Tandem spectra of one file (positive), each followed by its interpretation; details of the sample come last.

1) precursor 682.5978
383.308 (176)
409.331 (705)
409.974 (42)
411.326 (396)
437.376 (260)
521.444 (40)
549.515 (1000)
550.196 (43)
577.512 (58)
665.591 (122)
Ion formula C41H80NO6+; adduct and structure open. It comes off at 3836 s.

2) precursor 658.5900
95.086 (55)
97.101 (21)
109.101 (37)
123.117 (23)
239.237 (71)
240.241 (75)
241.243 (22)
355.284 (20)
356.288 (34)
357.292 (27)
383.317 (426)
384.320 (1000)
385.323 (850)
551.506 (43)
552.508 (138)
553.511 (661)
Ion formula probably C39H78NO6+. The selected precursor is its M+2 isotope peak. It comes off at 3848 s.

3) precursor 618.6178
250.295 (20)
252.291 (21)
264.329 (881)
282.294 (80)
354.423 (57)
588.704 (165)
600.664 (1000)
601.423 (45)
Ion formula C41H80NO2+; adduct and structure open. A better scan would help confirm this. Some main peaks are unassigned, so the spectrum may be mixed. It comes off at 3844 s.

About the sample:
Organism: Mus musculus
Instrument: LTQ Orbitrap Velos
Preparation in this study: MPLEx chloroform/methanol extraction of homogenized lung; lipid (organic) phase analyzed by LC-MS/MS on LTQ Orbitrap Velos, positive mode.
Sample metadata: method: lipidomics LC-MS/MS positive mode, LTQ Orbitrap Velos; time: 2 days; material: lung
Data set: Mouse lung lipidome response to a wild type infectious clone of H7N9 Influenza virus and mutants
